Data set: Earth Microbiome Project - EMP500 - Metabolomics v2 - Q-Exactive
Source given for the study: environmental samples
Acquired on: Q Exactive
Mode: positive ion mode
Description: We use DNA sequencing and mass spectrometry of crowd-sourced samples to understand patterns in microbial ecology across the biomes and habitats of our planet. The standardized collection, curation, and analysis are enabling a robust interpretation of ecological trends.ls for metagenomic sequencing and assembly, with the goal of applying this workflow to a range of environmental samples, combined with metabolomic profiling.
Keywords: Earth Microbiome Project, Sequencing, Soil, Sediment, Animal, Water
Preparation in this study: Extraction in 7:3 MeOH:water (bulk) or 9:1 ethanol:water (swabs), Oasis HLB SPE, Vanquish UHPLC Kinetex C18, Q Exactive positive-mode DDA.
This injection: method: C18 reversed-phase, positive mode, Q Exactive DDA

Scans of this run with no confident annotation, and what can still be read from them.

Spectrum(Title=1, RtSec=166, PrecursorCharge="1+", Pepmass=301.1525, mz_array=np.array([301.1524, 201.1230, 193.1386, 188.0683, 175.1190, 173.1288, 156.0771, 154.0836, 136.0758, 129.1021, 123.1171, 120.0807, 116.0703, 110.0711, 102.0913, 87.0999, 86.0965, 84.0810, 84.0444, 74.0601, 72.0811, 70.0655]), intensity_array=np.array([100, 3, 4, 51, 3, 3, 3, 8, 3, 13, 2, 9, 4, 4, 5, 2, 32, 11, 4, 5, 7, 13]), ann=["C15H22N2NaO3+ precursor", "C9H17N2O3+", "", "C9H11NNaO2+", "", "C8H17N2O2+", "", "C6H13NNaO2+", "C8H10NO+", "C6H13N2O+", "C9H15+", "C8H10N+", "C5H10NO2+", "", "C5H12NO+", "", "C5H12N+", "C5H10N+", "C4H6NO+", "C3H8NO+", "C4H10N+", "C4H8N+"])
-> Ion C15H22N2NaO3+, likely [M+Na]+ of C15H22N2O3; structure open. Likely class: Carboxylic acids and derivatives. (p = 0.80).
Possible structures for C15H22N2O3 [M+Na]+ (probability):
- H-Leu-Phe-OH, CC(C)CC(N)C(=O)NC(Cc1ccccc1)C(=O)O: 0.06
- H-Ile-Phe, CCC(C)C(N)C(=O)NC(Cc1ccccc1)C(=O)O: 0.05
- Phenylalanylisoleucine, CCC(C)C(NC(=O)C(N)Cc1ccccc1)C(=O)O: 0.05
- H-Phe-Leu-OH, CC(C)CC(NC(=O)C(N)Cc1ccccc1)C(=O)O: 0.03
- something else: 0.81

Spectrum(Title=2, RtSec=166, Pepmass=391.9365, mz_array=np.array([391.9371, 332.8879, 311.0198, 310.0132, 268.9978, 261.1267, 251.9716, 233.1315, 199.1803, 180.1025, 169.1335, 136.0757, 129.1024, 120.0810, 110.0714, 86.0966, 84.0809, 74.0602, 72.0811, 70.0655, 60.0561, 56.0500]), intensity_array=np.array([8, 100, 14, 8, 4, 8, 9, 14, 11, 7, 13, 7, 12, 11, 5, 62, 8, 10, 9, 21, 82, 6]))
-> Small ions: 169.1335 C9H17N2O+, 136.0757 C8H10NO+, 129.1024 C6H13N2O+, 120.0810 C8H10N+, 110.0714 C5H8N3+, 86.0966 C5H12N+, 84.0809 C5H10N+, 74.0602 C3H8NO+, 72.0811 C4H10N+, 70.0655 C4H8N+, 56.0500 C3H6N+. Possible markers: 86.0966 (leucine or isoleucine immonium), 70.0655 (proline immonium).

Spectrum(Title=3, RtSec=167, Pepmass=346.2351, mz_array=np.array([233.1496, 215.1392, 197.1283, 187.1441, 175.1188, 173.0922, 169.1340, 152.1069, 142.1227, 132.1019, 129.1020, 127.0868, 120.0809, 110.0713, 109.0760, 101.0711, 86.0966, 84.0808, 74.0603, 72.0810, 70.0655, 69.0702]), intensity_array=np.array([28, 34, 4, 54, 3, 21, 4, 3, 15, 9, 5, 4, 7, 3, 3, 3, 100, 4, 22, 4, 13, 4]), ann=["C10H21N2O4+", "C10H19N2O3+", "C10H17N2O2+", "C9H19N2O2+", "", "C7H13N2O3+", "", "", "C8H16NO+", "C6H14NO2+", "C6H13N2O+", "", "C8H10N+", "", "", "", "C5H12N+", "", "C3H8NO+", "C4H10N+", "C4H8N+", ""])
-> Tentatively Thr-Leu-Ile, CCC(C)C(NC(=O)C(CC(C)C)NC(=O)C(N)C(C)O)C(=O)O or a related isomer (C16H31N3O5, [M+H]+). Likely class: Polypeptides. (p = 0.52).
Possible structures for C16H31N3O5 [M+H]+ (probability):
- Thr-Ile-Ile, CCC(C)C(NC(=O)C(NC(=O)C(N)C(C)O)C(C)CC)C(=O)O: 0.13
- Thr-Ile-Leu, CCC(C)C(NC(=O)C(N)C(C)O)C(=O)NC(CC(C)C)C(=O)O: 0.07
- Thr-Leu-Ile, CCC(C)C(NC(=O)C(CC(C)C)NC(=O)C(N)C(C)O)C(=O)O: 0.05
- something else: 0.75

Spectrum(Title=4, RtSec=167, PrecursorCharge="1+", Pepmass=332.2183, mz_array=np.array([219.1340, 201.1232, 173.1285, 132.1019, 129.1025, 128.1071, 120.0806, 110.0710, 87.0553, 86.0965, 84.0809, 72.0811, 70.0655, 60.0448]), intensity_array=np.array([8, 24, 100, 8, 2, 4, 7, 2, 9, 64, 4, 3, 4, 7]), ann=["C9H19N2O4+", "C9H17N2O3+", "C8H17N2O2+", "C6H14NO2+", "", "C7H14NO+", "C8H10N+", "", "C3H7N2O+", "C5H12N+", "C5H10N+", "", "C4H8N+", "C2H6NO+"])
-> Tentatively Ser-Ile-Leu, CCC(C)C(NC(=O)C(N)CO)C(=O)NC(CC(C)C)C(=O)O or a related isomer (C15H29N3O5, [M+H]+). (p = 0.51).
Possible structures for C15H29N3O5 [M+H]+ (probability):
- Ser-Ile-Ile, CCC(C)C(NC(=O)C(NC(=O)C(N)CO)C(C)CC)C(=O)O: 0.16
- Ser-Ile-Leu, CCC(C)C(NC(=O)C(N)CO)C(=O)NC(CC(C)C)C(=O)O: 0.10
- Ser-Leu-Leu, CC(C)CC(NC(=O)C(CC(C)C)NC(=O)C(N)CO)C(=O)O: 0.04
- Ser-Leu-Ile, CCC(C)C(NC(=O)C(CC(C)C)NC(=O)C(N)CO)C(=O)O: 0.04
- something else: 0.66

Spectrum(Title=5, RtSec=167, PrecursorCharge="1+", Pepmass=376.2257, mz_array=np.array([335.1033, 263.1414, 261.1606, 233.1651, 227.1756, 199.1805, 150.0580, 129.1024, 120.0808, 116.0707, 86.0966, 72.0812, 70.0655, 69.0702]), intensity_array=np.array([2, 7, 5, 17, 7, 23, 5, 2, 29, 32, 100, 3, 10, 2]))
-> Small ions: 120.0808 C8H10N+, 116.0707 C5H10NO2+, 86.0966 C5H12N+, 70.0655 C4H8N+. Possible markers: 120.0808 (phenylalanine immonium), 86.0966 (leucine or isoleucine immonium). Tentative formulas, best first: C17H34N3O4S+, score 0.25.

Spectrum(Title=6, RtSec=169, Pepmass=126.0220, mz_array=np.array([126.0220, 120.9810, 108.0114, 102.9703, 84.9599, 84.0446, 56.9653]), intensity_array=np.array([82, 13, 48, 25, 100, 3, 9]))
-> [M+H]+ of C2H7NO3S; best candidate, uncertain: Taurine, NCCS(=O)(=O)O. Much of the strong signal is not assigned to this ion.

Spectrum(Title=7, RtSec=170, PrecursorCharge="1+", Pepmass=393.2130, mz_array=np.array([280.1300, 263.1031, 246.0762, 228.1341, 221.0933, 211.1073, 205.0977, 203.1031, 200.0710, 183.1491, 183.1128, 166.0865, 136.0757, 129.1023, 120.0807, 110.0713, 86.0965, 84.0809, 72.0811, 70.0654, 69.0703, 60.0560]), intensity_array=np.array([11, 6, 7, 18, 4, 5, 3, 5, 4, 5, 9, 6, 4, 25, 28, 4, 100, 14, 16, 25, 5, 16]), ann=["C13H18N3O4+", "C13H15N2O4+", "C13H12NO4+", "C10H18N3O3+", "", "C10H15N2O3+", "", "C8H15N2O4+", "", "C10H19N2O+", "C9H15N2O2+", "C9H12NO2+", "", "C6H13N2O+", "C8H10N+", "C5H8N3+", "C5H12N+", "C5H10N+", "C4H10N+", "C4H8N+", "C5H9+", ""])
-> Ion formula probably C19H29N4O5+. Another ion of the same compound would help confirm this. (p = 0.76)

Spectrum(Title=8, RtSec=171, PrecursorCharge="1+", Pepmass=159.0918, mz_array=np.array([159.0917, 153.9559, 146.9614, 142.0651, 135.9456, 132.0807, 131.1177, 130.0651, 128.9505, 117.9593, 117.0574, 115.0541, 114.0911, 100.0758, 74.0604, 72.0810, 60.0447, 55.9349]), intensity_array=np.array([100, 2, 3, 64, 2, 41, 3, 12, 4, 2, 3, 14, 2, 2, 2, 5, 1, 4]), ann=["C10H11N2+ precursor", "", "", "C10H8N+", "", "C9H10N+", "", "C9H8N+", "", "", "", "C9H7+", "", "", "", "", "", ""])
-> Ion C10H11N2+, likely [M+H]+ of C10H10N2; structure open. (p = 0.78).
Possible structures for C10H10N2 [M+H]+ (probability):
- 1,2,3,4-tetrahydropyrrolo[2,3-b]indole, c1ccc2c3c([nH]c2c1)NCC3: 0.14
- something else: 0.86

Spectrum(Title=9, RtSec=172, PrecursorCharge="1+", Pepmass=344.2548, mz_array=np.array([231.1697, 227.1757, 213.1597, 199.1803, 185.1649, 173.0925, 132.1017, 129.1024, 120.0807, 110.0713, 86.0965, 84.0808, 84.0445, 74.0603, 72.0811, 70.0655]), intensity_array=np.array([4, 4, 13, 15, 43, 2, 2, 5, 5, 3, 100, 5, 2, 2, 30, 11]), ann=["C11H23N2O3+", "", "C11H21N2O2+", "C11H23N2O+", "C10H21N2O+", "", "", "C6H13N2O+", "C8H10N+", "", "C5H12N+", "C5H10N+", "", "", "C4H10N+", "C4H8N+"])
-> Tentatively Val-Leu-Ile, CCC(C)C(NC(=O)C(CC(C)C)NC(=O)C(N)C(C)C)C(=O)O or a related isomer (C17H33N3O4, [M+H]+). (p = 0.51).
Possible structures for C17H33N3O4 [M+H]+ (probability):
- Val-Ile-Ile, CCC(C)C(NC(=O)C(NC(=O)C(N)C(C)C)C(C)CC)C(=O)O: 0.06
- Val-Ile-Leu, CCC(C)C(NC(=O)C(N)C(C)C)C(=O)NC(CC(C)C)C(=O)O: 0.04
- Val-Leu-Ile, CCC(C)C(NC(=O)C(CC(C)C)NC(=O)C(N)C(C)C)C(=O)O: 0.03
- something else: 0.87

Spectrum(Title=10, RtSec=172, PrecursorCharge="1+", Pepmass=408.2498, mz_array=np.array([295.1657, 243.1321, 227.1754, 225.1244, 215.1391, 199.1805, 197.1284, 182.0810, 166.0862, 165.0547, 136.0758, 131.1177, 129.1023, 129.0659, 120.0807, 102.0549, 87.0997, 86.0965, 84.0810, 84.0446, 72.0811, 70.0654]), intensity_array=np.array([3, 2, 8, 2, 20, 33, 11, 4, 18, 3, 4, 2, 3, 6, 20, 4, 4, 100, 2, 4, 3, 5]), ann=["", "", "C12H23N2O2+", "", "C10H19N2O3+", "C11H23N2O+", "C10H17N2O2+", "", "C9H12NO2+", "", "C8H10NO+", "", "", "C5H9N2O2+", "C8H10N+", "", "", "C5H12N+", "", "C4H6NO+", "", "C4H8N+"])
-> Tentatively Leu-Ile-Tyr, CCC(C)C(NC(=O)C(N)CC(C)C)C(=O)NC(Cc1ccc(O)cc1)C(=O)O or a related isomer (C21H33N3O5, [M+H]+). (p = 0.52).
Possible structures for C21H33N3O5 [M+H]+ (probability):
- Leu-Ile-Tyr, CCC(C)C(NC(=O)C(N)CC(C)C)C(=O)NC(Cc1ccc(O)cc1)C(=O)O: 0.05
- Leu-Leu-Tyr, CC(C)CC(N)C(=O)NC(CC(C)C)C(=O)NC(Cc1ccc(O)cc1)C(=O)O: 0.05
- Ile-Ile-Tyr, CCC(C)C(N)C(=O)NC(C(=O)NC(Cc1ccc(O)cc1)C(=O)O)C(C)CC: 0.03
- Ile-Leu-Tyr, CCC(C)C(N)C(=O)NC(CC(C)C)C(=O)NC(Cc1ccc(O)cc1)C(=O)O: 0.03
- something else: 0.84

Spectrum(Title=11, RtSec=173, Pepmass=360.2132, mz_array=np.array([229.1182, 219.1491, 217.1341, 213.1230, 201.1232, 187.1076, 183.1124, 175.1192, 143.1182, 141.1023, 132.1021, 129.1019, 120.0807, 116.0707, 112.0867, 110.0712, 86.0965, 84.0809, 84.0445, 72.0811, 70.0655, 56.0500]), intensity_array=np.array([14, 8, 6, 7, 100, 30, 9, 9, 5, 8, 7, 11, 51, 8, 6, 7, 85, 9, 5, 28, 35, 5]), ann=["C10H17N2O4+", "C13H19N2O+", "C13H17N2O+", "C10H17N2O3+", "C9H17N2O3+", "C8H15N2O3+", "C9H15N2O2+", "", "C7H15N2O+", "C7H13N2O+", "C6H14NO2+", "C6H13N2O+", "C8H10N+", "C5H10NO2+", "C5H10N3+", "C5H8N3+", "C5H12N+", "C5H10N+", "C4H6NO+", "C4H10N+", "C4H8N+", "C3H6N+"])
-> Tentatively Leu-Asp-Ile, CCC(C)C(NC(=O)C(CC(=O)O)NC(=O)C(N)CC(C)C)C(=O)O or a related isomer (C16H29N3O6, [M+H]+). (p = 0.51).
Possible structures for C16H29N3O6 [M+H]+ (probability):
- Ile-Asp-Ile, CCC(C)C(N)C(=O)NC(CC(=O)O)C(=O)NC(C(=O)O)C(C)CC: 0.11
- Leu-Asp-Leu, CC(C)CC(N)C(=O)NC(CC(=O)O)C(=O)NC(CC(C)C)C(=O)O: 0.08
- Leu-Asp-Ile, CCC(C)C(NC(=O)C(CC(=O)O)NC(=O)C(N)CC(C)C)C(=O)O: 0.07
- Ile-Asp-Leu, CCC(C)C(N)C(=O)NC(CC(=O)O)C(=O)NC(CC(C)C)C(=O)O: 0.06
- something else: 0.68

Spectrum(Title=12, RtSec=175, PrecursorCharge="1+", Pepmass=308.1528, mz_array=np.array([290.1418, 165.1274, 147.1168, 137.1324, 126.0219, 123.1168, 123.0805, 121.1011, 119.0855, 109.1012, 109.0648, 107.0854, 105.0699, 95.0855, 93.0699, 83.0856, 83.0493, 81.0700, 69.0702, 69.0338, 67.0546, 55.0547]), intensity_array=np.array([14, 42, 43, 27, 39, 100, 4, 21, 5, 6, 8, 10, 17, 47, 10, 11, 9, 70, 9, 18, 9, 7]), ann=["C13H24NO4S+", "C11H17O+", "C11H15+", "C10H17+", "C2H8NO3S+", "C9H15+", "C8H11O+", "C9H13+", "C9H11+", "C8H13+", "C7H9O+", "C8H11+", "C8H9+", "C7H11+", "C7H9+", "C6H11+", "C5H7O+", "C6H9+", "C5H9+", "C4H5O+", "C5H7+", "C4H7+"])
-> A weak lead: FA 11:1;O amide of taurine, C13H25NO5S, [M+H]+. (p = 0.54)

Spectrum(Title=13, RtSec=176, PrecursorCharge="1+", Pepmass=380.2177, mz_array=np.array([267.1340, 265.1043, 249.1236, 221.1284, 215.1391, 197.1283, 187.1441, 169.1335, 166.0863, 152.1073, 142.1226, 129.1016, 120.0808, 86.0965, 84.0810, 74.0603, 72.0810, 70.0654, 69.0701]), intensity_array=np.array([23, 4, 3, 4, 25, 2, 41, 4, 26, 4, 21, 2, 16, 100, 4, 23, 4, 6, 3]), ann=["C13H19N2O4+", "", "", "", "C10H19N2O3+", "", "C9H19N2O2+", "C9H17N2O+", "C9H12NO2+", "C9H14NO+", "C8H16NO+", "", "C8H10N+", "C5H12N+", "", "C3H8NO+", "", "C4H8N+", ""])
-> Tentatively Ile-Thr-Phe, CCC(C)C(N)C(=O)NC(C(=O)NC(Cc1ccccc1)C(=O)O)C(C)O or a related isomer (C19H29N3O5, [M+H]+). (p = 0.57).
Possible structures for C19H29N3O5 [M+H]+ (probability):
- Ile-Thr-Phe, CCC(C)C(N)C(=O)NC(C(=O)NC(Cc1ccccc1)C(=O)O)C(C)O: 0.57
- Leu-Thr-Phe, CC(C)CC(N)C(=O)NC(C(=O)NC(Cc1ccccc1)C(=O)O)C(C)O: 0.08
- something else: 0.35

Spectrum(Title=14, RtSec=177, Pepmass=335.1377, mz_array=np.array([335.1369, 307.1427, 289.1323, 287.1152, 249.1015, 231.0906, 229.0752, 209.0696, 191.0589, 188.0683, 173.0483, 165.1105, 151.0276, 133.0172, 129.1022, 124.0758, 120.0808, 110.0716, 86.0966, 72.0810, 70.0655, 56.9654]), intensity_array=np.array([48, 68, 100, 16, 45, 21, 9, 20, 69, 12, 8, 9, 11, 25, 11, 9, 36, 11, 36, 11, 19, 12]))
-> Reads as metal adduct ion. (p = 0.54)

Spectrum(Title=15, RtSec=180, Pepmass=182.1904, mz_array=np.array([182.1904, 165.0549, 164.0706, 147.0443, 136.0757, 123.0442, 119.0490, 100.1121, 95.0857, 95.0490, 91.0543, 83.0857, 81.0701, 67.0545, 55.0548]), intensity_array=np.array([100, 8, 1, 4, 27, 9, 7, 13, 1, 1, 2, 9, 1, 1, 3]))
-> C12H23N, seen as [M+H]+; assigned to Dicyclohexylamine, C1CCC(NC2CCCCC2)CC1.
